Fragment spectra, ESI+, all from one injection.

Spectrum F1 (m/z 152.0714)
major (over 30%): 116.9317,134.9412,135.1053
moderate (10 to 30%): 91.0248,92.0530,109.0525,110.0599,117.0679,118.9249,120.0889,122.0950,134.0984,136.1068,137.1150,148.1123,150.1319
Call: C8H10NO2+; most likely C8H9NO2 as [M+H]+. No structure assigned. Much of the strong signal is not assigned to this ion. It comes off at 1.0 min.

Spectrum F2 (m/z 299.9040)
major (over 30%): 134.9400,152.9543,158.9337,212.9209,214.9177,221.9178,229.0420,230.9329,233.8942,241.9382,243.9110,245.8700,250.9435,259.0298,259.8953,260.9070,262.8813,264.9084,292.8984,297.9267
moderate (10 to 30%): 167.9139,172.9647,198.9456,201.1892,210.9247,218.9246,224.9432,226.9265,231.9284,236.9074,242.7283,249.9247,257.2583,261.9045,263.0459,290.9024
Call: Reads as inorganic or metal-containing ion. Estimated probability 0.65. It comes off at 1.3 min.

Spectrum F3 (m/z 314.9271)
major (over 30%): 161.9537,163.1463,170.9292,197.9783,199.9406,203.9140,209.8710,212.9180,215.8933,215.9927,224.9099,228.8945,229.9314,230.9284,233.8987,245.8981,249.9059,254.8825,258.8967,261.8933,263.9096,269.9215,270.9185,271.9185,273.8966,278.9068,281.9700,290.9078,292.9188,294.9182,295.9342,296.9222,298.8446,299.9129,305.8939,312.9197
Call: Reads as inorganic or metal-containing ion. Estimated probability 0.65. It comes off at 2.5 min.

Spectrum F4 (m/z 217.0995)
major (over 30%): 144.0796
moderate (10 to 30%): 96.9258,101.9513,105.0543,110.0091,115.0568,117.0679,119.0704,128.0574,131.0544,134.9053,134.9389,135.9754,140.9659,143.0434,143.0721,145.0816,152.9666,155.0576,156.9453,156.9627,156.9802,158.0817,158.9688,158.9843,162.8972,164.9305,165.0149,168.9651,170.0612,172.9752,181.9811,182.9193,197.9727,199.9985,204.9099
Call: Unassigned. It comes off at 2.3 min.

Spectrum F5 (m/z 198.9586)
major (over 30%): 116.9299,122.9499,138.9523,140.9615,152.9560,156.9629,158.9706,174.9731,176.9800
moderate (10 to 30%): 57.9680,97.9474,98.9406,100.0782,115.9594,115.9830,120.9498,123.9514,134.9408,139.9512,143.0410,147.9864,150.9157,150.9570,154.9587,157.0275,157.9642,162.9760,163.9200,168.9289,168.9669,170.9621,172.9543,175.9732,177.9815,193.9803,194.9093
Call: Reads as inorganic or metal-containing ion. Estimated probability 0.65. It comes off at 2.2 min.

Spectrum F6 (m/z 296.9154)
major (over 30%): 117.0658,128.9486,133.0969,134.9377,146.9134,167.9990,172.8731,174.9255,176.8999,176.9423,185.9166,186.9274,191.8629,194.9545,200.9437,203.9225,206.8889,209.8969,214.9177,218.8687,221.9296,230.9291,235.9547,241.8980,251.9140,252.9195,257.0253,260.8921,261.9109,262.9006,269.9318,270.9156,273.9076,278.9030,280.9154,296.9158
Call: Reads as inorganic or metal-containing ion. Estimated probability 0.65. It comes off at 2.0 min.

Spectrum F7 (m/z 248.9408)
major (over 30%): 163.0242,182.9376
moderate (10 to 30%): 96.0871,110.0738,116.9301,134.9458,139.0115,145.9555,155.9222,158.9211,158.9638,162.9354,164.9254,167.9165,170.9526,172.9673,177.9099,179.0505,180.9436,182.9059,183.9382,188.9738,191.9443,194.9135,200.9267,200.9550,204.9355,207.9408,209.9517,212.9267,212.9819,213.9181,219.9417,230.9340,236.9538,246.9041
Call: Reads as inorganic or metal-containing ion. Estimated probability 0.65. It comes off at 1.3 min.

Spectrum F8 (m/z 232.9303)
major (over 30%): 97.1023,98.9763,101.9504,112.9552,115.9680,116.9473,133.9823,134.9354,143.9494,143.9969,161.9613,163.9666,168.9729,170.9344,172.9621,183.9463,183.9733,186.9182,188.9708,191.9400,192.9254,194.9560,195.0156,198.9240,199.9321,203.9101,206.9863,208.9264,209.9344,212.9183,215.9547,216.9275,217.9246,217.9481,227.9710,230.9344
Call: Reads as inorganic or metal-containing ion. Estimated probability 0.65. It comes off at 1.4 min.

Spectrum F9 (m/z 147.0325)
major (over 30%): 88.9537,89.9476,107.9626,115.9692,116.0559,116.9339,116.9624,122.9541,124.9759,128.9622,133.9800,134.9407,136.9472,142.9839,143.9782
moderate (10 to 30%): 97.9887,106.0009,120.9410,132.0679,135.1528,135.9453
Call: Reads as inorganic or metal-containing ion. Estimated probability 0.65. It comes off at 2.4 min.

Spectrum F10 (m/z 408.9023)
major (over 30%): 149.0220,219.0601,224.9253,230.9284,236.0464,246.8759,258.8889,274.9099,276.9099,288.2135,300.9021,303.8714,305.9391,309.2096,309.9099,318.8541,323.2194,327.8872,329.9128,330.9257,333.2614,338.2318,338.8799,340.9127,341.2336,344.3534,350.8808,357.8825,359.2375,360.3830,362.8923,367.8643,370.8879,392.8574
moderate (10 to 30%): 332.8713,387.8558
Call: Reads as inorganic or metal-containing ion. Estimated probability 0.65. It comes off at 1.6 min.

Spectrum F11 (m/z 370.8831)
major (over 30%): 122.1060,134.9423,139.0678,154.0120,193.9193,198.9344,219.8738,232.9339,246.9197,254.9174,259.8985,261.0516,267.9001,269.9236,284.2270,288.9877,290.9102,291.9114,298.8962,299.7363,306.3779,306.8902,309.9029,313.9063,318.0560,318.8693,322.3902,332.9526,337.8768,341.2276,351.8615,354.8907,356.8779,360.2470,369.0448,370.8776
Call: Reads as inorganic or metal-containing ion. Estimated probability 0.65. It comes off at 2.4 min.

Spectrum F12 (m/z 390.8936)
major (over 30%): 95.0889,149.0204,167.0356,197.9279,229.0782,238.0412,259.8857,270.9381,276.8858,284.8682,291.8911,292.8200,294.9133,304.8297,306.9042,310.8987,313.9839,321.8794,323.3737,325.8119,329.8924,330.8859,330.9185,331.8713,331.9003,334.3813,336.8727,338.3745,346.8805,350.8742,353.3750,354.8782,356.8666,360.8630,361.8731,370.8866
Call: Reads as inorganic or metal-containing ion. Estimated probability 0.65. It comes off at 2.3 min.

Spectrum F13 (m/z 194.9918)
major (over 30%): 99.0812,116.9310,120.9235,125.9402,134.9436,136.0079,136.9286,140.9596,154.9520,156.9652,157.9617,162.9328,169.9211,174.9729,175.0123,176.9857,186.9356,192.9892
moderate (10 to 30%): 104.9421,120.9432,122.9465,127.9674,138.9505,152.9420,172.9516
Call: Reads as inorganic or metal-containing ion. Estimated probability 0.65. It comes off at 2.2 min.

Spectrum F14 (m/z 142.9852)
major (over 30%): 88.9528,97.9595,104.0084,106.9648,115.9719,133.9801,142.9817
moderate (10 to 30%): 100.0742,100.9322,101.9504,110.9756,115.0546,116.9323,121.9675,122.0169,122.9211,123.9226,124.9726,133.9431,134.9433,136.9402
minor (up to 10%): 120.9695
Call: Reads as inorganic or metal-containing ion. Estimated probability 0.65. It comes off at 2.3 min.

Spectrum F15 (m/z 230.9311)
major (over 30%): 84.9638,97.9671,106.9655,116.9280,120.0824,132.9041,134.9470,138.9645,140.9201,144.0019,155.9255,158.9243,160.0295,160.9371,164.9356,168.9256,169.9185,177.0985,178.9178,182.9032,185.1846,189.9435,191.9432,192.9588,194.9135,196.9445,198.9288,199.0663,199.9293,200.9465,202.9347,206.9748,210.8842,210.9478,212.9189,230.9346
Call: Reads as inorganic or metal-containing ion. Estimated probability 0.65. It comes off at 1.9 min.

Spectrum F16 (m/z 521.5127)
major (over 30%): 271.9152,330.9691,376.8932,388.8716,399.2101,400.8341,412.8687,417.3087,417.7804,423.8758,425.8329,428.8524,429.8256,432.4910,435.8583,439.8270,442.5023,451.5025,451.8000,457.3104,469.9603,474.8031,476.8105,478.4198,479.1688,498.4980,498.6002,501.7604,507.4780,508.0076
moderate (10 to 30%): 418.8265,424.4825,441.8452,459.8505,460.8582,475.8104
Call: Reads as inorganic or metal-containing ion. Estimated probability 0.65. It comes off at 2.0 min.

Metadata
Sample origin: Homo sapiens
MS platform: maXis
Study design: Mucus samples from cystic fibrosis patients (paired lung and sinus), non-CF sinusitis patients and healthy controls were profiled by LC-MS/MS. The design allows comparing sample site (lung vs sinus) within patients.
Preparation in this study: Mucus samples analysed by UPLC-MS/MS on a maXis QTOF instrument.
This injection: material: sinus mucus
Title: CF sinusitis samples
Keywords: cystic fibrosis, sinusitis, sputum
